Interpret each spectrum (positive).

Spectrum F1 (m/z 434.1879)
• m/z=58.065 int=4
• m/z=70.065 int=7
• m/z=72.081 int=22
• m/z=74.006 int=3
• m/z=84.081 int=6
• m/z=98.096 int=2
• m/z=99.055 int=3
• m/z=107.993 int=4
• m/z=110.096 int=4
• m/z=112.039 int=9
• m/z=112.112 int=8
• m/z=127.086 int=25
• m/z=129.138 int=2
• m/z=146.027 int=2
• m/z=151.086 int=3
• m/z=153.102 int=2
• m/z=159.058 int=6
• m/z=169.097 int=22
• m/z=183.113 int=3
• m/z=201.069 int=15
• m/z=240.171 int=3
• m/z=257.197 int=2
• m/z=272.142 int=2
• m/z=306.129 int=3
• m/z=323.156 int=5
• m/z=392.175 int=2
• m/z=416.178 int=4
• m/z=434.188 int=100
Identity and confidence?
C17H32N5O4S2+; most likely C17H31N5O4S2 as [M+H]+. No structure assigned. Class: Carboxylic acids and derivatives. Retention 1.1 min.
Peaks:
- m/z 434.188 C17H32N5O4S2+ precursor
- m/z 416.178 C17H30N5O3S2+ (loss of H2O)
- m/z 323.156 C12H27N4O2S2+
- m/z 306.129 C12H24N3O2S2+
- m/z 272.142 C12H22N3O2S+
- m/z 257.197 C12H25N4O2+
- m/z 240.171 C12H22N3O2+
- m/z 183.113 C9H15N2O2+
- m/z 169.097 C8H13N2O2+
- m/z 159.058 C6H11N2OS+
- m/z 153.102 C8H13N2O+
- m/z 151.086 C8H11N2O+
- m/z 146.027 C5H8NO2S+
- m/z 129.138 C7H17N2+
- m/z 127.086 C6H11N2O+
- m/z 112.112 C7H14N+
- m/z 112.039 C5H6NO2+
- m/z 110.096 C7H12N+
- m/z 107.993 C2H6NS2+
- m/z 99.055 C4H7N2O+
- m/z 98.096 C6H12N+
- m/z 84.081 C5H10N+
- m/z 74.006 C2H4NS+
- m/z 72.081 C4H10N+
- m/z 70.065 C4H8N+
- m/z 58.065 C3H8N+

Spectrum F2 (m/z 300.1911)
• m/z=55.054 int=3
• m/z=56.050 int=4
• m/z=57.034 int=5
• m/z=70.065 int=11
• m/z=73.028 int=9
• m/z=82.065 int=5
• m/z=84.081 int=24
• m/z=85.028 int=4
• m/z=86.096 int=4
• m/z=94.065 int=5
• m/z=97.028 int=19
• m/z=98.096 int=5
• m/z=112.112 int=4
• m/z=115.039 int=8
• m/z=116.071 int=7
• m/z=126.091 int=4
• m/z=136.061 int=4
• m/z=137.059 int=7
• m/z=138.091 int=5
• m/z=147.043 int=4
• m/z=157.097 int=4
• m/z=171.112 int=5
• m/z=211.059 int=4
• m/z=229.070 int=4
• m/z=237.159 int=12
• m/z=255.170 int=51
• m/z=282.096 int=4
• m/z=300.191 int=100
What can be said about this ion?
Best ion formula, uncertain: C14H26N3O4+. Retention 1.2 min.
Peaks:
- m/z 300.191 C14H26N3O4+ precursor
- m/z 255.170 C13H23N2O3+ (loss of CH3NO)
- m/z 237.159 C13H21N2O2+ (loss of CH5NO2)
- m/z 171.112 C8H15N2O2+
- m/z 157.097 C7H13N2O2+
- m/z 147.043 C9H7O2+
- m/z 138.091 C8H12NO+
- m/z 137.059 C8H9O2+
- m/z 136.061 C4H10NO4+
- m/z 126.091 C7H12NO+
- m/z 116.071 C5H10NO2+
- m/z 115.039 C5H7O3+
- m/z 112.112 C7H14N+
- m/z 98.096 C6H12N+
- m/z 97.028 C5H5O2+
- m/z 94.065 C6H8N+
- m/z 86.096 C5H12N+
- m/z 85.028 C4H5O2+
- m/z 84.081 C5H10N+
- m/z 82.065 C5H8N+
- m/z 73.028 C3H5O2+
- m/z 70.065 C4H8N+
- m/z 57.034 C3H5O+
- m/z 56.050 C3H6N+
- m/z 55.054 C4H7+

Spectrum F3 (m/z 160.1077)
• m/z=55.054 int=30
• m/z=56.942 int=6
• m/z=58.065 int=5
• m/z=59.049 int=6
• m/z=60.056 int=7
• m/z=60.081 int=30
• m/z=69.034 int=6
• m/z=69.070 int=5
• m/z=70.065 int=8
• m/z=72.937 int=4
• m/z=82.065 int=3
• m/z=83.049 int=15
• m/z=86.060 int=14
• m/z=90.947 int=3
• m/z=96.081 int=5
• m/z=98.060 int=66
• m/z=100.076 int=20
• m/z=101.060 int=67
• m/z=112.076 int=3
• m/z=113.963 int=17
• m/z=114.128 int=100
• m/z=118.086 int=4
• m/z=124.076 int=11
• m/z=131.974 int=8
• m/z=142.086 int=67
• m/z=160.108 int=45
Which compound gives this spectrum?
C6H14N3O2+; most likely C6H13N3O2 as [M+H]+. No structure assigned. Retention 1.2 min.
Chance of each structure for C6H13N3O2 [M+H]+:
- delta-guanidinovaleric acid, N=C(N)NCCCCC(=O)O: 0.20
- 4-(diaminomethylideneamino)-2-methylbutanoic acid, CC(CCN=C(N)N)C(=O)O: 0.03
- other: 0.77
Peaks:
- m/z 160.108 C6H14N3O2+ precursor
- m/z 101.060 C5H9O2+ (loss of CH5N3)
- m/z 100.076 C5H10NO+ (loss of CH4N2O)
- m/z 98.060 C5H8NO+ (loss of CH6N2O)
- m/z 86.060 C4H8NO+ (loss of C2H6N2O)
- m/z 83.049 C5H7O+ (loss of CH7N3O)
- m/z 70.065 C4H8N+ (loss of C2H6N2O2)
- m/z 69.070 C5H9+ (loss of CH5N3O2)
- m/z 69.034 C4H5O+ (loss of C2H9N3O)
- m/z 60.081 C3H10N+
- m/z 59.049 C3H7O+
- m/z 58.065 C3H8N+
- m/z 55.054 C4H7+

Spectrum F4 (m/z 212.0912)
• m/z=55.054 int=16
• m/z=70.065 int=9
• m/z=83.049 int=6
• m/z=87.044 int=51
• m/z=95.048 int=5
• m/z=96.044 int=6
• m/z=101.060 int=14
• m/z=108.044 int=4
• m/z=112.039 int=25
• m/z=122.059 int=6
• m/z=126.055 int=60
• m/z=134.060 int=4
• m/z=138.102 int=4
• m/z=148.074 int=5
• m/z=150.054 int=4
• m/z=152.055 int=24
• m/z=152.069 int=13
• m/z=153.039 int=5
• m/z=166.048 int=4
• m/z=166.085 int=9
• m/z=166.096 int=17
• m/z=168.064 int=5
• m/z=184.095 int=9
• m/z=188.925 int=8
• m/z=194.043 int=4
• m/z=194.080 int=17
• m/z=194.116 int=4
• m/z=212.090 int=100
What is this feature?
Formula candidates: C10H14NO4+ 0.92. If right, neutral C10H13NO4, [M+H]+. Assuming C10H14NO4+: assigned ions: 194.080 C10H12NO3+, 150.054 C8H8NO2+, 148.074 C9H10NO+, 134.060 C8H8NO+, 126.055 C6H8NO2+, 122.059 C7H8NO+, 112.039 C5H6NO2+, 108.044 C6H6NO+, 101.060 C5H9O2+, 96.044 C5H6NO+, 95.048 C6H7O+, 87.044 C4H7O2+, 83.049 C5H7O+, 70.065 C4H8N+, 55.054 C4H7+. Precursor loses H2O to 194.080, CO to 184.095, CH2O2 to 166.085, C2H4O2 to 152.069. Retention 1.2 min.

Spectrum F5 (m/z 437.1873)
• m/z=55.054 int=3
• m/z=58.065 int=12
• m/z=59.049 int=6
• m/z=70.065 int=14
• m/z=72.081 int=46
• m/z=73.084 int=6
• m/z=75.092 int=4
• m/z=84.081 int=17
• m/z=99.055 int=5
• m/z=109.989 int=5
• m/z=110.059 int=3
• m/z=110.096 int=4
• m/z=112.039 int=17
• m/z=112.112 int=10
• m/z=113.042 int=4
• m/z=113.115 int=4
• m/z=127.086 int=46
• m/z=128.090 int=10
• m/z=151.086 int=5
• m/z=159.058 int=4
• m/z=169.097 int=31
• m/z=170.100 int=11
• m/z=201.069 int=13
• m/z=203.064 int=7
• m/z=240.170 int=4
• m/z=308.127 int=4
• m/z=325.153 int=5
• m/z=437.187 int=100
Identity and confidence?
Low-mass fragments fit 169.097 C8H13N2O2+, 151.086 C8H11N2O+, 127.086 C6H11N2O+, 112.112 C7H14N+, 112.039 C5H6NO2+, 110.096 C7H12N+, 99.055 C4H7N2O+, 84.081 C5H10N+, 75.092 C3H11N2+, 72.081 C4H10N+, 70.065 C4H8N+, 59.049 C3H7O+, 58.065 C3H8N+, 55.054 C4H7+. Often a marker: 84.081 (lysine or pipecolate immonium), 70.065 (proline immonium); isomers are possible. Retention 1.2 min.

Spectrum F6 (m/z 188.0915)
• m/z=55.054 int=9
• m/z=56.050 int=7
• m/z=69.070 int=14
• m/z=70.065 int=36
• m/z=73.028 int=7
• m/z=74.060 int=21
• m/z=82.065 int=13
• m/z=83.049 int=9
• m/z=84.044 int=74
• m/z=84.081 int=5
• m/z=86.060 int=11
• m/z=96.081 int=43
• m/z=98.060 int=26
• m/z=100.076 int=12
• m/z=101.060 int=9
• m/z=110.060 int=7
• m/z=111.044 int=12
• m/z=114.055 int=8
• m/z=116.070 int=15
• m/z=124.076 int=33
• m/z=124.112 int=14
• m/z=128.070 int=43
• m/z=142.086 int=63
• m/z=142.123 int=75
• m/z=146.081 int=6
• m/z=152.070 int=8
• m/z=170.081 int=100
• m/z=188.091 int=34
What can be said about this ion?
C8H14NO4+; most likely C8H13NO4 as [M+H]+. No structure assigned. Retention 1.2 min.
Peaks:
- m/z 188.091 C8H14NO4+ precursor
- m/z 170.081 C8H12NO3+ (loss of H2O)
- m/z 152.070 C8H10NO2+ (loss of 2 H2O)
- m/z 146.081 C6H12NO3+ (loss of C2H2O)
- m/z 142.086 C7H12NO2+ (loss of CH2O2)
- m/z 128.070 C6H10NO2+ (loss of C2H4O2)
- m/z 124.076 C7H10NO+ (loss of CH2O2 + H2O)
- m/z 116.070 C5H10NO2+ (loss of C3H4O2)
- m/z 114.055 C5H8NO2+ (loss of C3H6O2)
- m/z 111.044 C6H7O2+ (loss of C2H7NO2)
- m/z 110.060 C6H8NO+ (loss of C2H6O3)
- m/z 101.060 C5H9O2+ (loss of C3H5NO2)
- m/z 100.076 C5H10NO+ (loss of C3H4O3)
- m/z 98.060 C5H8NO+ (loss of C3H6O3)
- m/z 96.081 C6H10N+ (loss of C2H4O4)
- m/z 86.060 C4H8NO+
- m/z 84.081 C5H10N+
- m/z 84.044 C4H6NO+
- m/z 83.049 C5H7O+
- m/z 82.065 C5H8N+
- m/z 74.060 C3H8NO+
- m/z 73.028 C3H5O2+
- m/z 70.065 C4H8N+
- m/z 69.070 C5H9+
- m/z 56.050 C3H6N+
- m/z 55.054 C4H7+

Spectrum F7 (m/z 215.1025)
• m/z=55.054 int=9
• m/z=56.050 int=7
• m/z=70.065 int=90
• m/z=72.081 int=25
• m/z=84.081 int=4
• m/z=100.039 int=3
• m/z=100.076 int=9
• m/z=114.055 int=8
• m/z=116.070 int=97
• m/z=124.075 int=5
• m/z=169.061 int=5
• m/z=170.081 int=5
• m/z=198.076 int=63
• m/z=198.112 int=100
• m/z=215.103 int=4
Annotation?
C9H15N2O4+; most likely C9H14N2O4 as [M+H]+. No structure assigned. Class: Carboxylic acids and derivatives. Retention 1.2 min.
Chance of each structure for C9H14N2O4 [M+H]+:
- NC(=O)CCC(=O)N1CCCC1C(=O)O (in silico): 0.18
- other: 0.82
Peaks:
- m/z 215.103 C9H15N2O4+ precursor
- m/z 198.076 C9H12NO4+ (loss of NH3)
- m/z 170.081 C8H12NO3+ (loss of CH3NO)
- m/z 169.061 C7H9N2O3+ (loss of C2H6O)
- m/z 124.075 C7H10NO+ (loss of C2H5NO3)
- m/z 116.070 C5H10NO2+ (loss of C4H5NO2)
- m/z 114.055 C5H8NO2+
- m/z 100.076 C5H10NO+
- m/z 72.081 C4H10N+
- m/z 70.065 C4H8N+
- m/z 56.050 C3H6N+
- m/z 55.054 C4H7+

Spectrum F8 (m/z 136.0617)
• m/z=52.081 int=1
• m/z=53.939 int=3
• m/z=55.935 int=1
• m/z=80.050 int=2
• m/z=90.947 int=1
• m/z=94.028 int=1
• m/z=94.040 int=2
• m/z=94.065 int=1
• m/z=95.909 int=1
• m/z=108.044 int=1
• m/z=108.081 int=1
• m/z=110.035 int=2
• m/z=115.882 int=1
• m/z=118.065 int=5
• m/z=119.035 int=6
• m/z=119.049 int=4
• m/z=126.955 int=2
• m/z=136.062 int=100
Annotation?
The ion is C5H6N5+. Retention 1.2 min.

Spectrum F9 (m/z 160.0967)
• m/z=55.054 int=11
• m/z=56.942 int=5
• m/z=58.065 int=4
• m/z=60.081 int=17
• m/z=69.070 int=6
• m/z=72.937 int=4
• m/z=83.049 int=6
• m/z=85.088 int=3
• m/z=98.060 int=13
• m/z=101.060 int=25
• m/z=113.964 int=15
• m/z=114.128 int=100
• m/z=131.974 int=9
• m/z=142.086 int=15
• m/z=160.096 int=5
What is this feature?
C7H14NO3+; most likely C7H13NO3 as [M+H]+. No structure assigned. Retention 1.2 min.

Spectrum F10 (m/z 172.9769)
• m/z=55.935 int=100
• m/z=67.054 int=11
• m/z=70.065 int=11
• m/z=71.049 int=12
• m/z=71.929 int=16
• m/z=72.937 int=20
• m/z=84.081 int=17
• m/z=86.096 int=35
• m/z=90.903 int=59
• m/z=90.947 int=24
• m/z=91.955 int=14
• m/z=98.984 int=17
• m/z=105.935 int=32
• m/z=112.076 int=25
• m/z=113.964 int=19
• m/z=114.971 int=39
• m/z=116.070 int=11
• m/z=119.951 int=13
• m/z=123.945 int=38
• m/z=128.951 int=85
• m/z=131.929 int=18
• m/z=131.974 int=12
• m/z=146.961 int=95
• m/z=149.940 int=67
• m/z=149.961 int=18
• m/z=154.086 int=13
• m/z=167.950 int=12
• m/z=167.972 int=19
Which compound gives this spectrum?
Likely inorganic or metal-containing ion. Retention 1.2 min.

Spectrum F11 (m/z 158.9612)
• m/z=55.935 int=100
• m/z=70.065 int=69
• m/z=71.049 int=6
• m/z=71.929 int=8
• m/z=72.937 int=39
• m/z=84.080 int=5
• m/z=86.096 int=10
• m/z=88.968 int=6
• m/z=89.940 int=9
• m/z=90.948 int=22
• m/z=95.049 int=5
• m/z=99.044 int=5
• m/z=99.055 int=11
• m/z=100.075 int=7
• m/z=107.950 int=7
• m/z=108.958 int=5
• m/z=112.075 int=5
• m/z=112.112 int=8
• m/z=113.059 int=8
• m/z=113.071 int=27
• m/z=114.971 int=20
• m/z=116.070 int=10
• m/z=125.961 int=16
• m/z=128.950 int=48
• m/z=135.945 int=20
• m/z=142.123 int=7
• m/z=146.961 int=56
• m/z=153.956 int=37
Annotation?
Likely iron adduct ion: FeC3H5NO3+. Retention 1.2 min.

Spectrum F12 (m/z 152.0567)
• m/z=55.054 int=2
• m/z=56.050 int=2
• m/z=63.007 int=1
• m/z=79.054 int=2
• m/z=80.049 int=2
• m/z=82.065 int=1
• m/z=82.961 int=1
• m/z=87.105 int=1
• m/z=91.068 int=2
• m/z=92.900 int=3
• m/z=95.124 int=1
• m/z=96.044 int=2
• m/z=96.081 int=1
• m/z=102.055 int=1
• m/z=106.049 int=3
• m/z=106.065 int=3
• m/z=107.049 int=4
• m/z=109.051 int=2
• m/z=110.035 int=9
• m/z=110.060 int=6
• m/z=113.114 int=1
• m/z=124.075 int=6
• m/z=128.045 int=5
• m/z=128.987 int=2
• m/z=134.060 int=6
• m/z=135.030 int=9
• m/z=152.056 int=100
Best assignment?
The ion is C5H6N5O+. Retention 1.3 min.

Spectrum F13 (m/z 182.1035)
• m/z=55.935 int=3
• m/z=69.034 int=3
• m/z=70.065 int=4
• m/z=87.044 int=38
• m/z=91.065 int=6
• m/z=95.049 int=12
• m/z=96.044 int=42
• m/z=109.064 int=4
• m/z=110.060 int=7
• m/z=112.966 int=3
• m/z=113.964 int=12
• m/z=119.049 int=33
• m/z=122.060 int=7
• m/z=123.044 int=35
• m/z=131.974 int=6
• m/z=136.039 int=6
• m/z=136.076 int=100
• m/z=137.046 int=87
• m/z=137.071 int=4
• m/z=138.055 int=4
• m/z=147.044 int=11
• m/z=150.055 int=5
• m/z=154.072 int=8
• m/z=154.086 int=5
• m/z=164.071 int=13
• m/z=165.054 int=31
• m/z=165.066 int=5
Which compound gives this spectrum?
Best ion formula, uncertain: C7H12N5O+. Another ion of the same compound would help confirm this. Retention 1.3 min.

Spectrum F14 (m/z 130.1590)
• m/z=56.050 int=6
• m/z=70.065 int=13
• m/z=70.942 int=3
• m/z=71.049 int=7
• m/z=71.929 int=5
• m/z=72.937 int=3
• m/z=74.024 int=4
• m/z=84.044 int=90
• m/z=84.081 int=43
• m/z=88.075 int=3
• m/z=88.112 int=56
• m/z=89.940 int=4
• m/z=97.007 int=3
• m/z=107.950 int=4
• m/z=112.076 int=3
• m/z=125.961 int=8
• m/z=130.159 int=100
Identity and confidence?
Best ion formula, uncertain: C8H20N+. Retention 1.3 min.

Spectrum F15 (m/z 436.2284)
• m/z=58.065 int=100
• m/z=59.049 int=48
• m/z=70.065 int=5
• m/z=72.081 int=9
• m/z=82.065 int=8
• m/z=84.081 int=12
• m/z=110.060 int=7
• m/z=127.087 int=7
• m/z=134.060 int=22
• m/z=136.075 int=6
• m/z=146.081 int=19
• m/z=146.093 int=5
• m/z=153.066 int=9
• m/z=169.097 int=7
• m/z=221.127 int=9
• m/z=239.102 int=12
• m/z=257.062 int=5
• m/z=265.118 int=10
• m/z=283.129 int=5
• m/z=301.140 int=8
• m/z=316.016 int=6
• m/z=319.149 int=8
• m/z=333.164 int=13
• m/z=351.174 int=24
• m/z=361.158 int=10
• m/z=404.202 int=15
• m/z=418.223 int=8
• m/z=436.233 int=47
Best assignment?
C19H30N7O5+; most likely C19H29N7O5 as [M+H]+. No structure assigned. Class: Polypeptides. A better scan would help confirm this. Retention 1.4 min.
Chance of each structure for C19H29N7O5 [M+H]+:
- N=C(N)NCCCC(NC(=O)CNC(=O)C(Cc1ccccc1)NC(=O)CN)C(=O)O (in silico): 0.10
- other: 0.90
Peaks:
- m/z 436.233 C19H30N7O5+ precursor
- m/z 301.140 C14H17N6O2+
- m/z 283.129 C13H19N2O5+
- m/z 265.118 C13H17N2O4+
- m/z 257.062 C7H9N6O5+
- m/z 239.102 C11H15N2O4+
- m/z 221.127 C12H17N2O2+
- m/z 169.097 C8H13N2O2+
- m/z 153.066 C7H9N2O2+
- m/z 146.093 C5H12N3O2+
- m/z 146.081 C6H12NO3+
- m/z 136.075 C8H10NO+
- m/z 134.060 C8H8NO+
- m/z 127.087 C6H11N2O+
- m/z 110.060 C6H8NO+
- m/z 84.081 C5H10N+
- m/z 82.065 C5H8N+
- m/z 72.081 C4H10N+
- m/z 70.065 C4H8N+
- m/z 59.049 C3H7O+
- m/z 58.065 C3H8N+

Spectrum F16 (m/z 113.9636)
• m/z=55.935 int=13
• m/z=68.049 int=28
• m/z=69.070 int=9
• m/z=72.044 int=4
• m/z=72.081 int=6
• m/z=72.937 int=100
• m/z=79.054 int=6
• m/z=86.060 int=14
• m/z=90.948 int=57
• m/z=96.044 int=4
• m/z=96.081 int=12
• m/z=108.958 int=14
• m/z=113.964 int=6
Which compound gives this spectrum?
Likely iron adduct ion: FeC2H4NO+. Retention 1.4 min.

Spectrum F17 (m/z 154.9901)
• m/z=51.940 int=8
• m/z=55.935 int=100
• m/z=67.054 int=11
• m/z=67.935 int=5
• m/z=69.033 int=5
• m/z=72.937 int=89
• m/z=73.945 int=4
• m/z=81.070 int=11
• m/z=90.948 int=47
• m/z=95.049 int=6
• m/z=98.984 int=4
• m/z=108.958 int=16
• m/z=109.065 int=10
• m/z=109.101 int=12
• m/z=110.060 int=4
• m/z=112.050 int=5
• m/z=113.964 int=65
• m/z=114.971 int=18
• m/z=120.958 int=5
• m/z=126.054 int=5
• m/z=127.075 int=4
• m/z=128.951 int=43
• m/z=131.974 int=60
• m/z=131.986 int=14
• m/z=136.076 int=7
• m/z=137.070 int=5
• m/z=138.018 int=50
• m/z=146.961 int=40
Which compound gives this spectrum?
Likely inorganic or metal-containing ion. Retention 1.5 min.

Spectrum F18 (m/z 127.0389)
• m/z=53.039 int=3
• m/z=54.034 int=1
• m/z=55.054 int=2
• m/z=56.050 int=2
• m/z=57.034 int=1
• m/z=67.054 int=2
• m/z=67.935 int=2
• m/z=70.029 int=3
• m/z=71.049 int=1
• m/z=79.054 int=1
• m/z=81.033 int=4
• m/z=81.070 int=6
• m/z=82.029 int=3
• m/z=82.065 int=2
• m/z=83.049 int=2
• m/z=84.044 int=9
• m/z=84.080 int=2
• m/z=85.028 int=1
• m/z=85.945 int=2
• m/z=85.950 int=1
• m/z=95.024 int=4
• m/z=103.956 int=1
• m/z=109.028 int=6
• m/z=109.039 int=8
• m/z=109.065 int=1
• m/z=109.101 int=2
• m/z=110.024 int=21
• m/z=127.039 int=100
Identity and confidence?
The ion is C6H7O3+. Retention 1.5 min.

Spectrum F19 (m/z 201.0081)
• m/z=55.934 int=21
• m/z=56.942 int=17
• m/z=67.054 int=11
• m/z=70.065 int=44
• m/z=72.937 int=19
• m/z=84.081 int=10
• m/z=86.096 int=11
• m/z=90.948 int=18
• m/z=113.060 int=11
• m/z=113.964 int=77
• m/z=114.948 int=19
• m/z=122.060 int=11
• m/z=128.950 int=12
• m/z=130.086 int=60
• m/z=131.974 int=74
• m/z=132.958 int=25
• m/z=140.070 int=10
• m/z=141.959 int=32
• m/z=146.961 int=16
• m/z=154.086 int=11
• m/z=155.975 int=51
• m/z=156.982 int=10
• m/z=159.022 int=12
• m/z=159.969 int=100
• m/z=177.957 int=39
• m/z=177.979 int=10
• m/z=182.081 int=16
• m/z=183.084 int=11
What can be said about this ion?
Likely inorganic or metal-containing ion. Retention 1.5 min.

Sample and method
Source: Mus musculus
Instrument: Q Exactive
Run details: material: feces; extract: 70% methanol
Title: BAAT knockout mouse metabolome
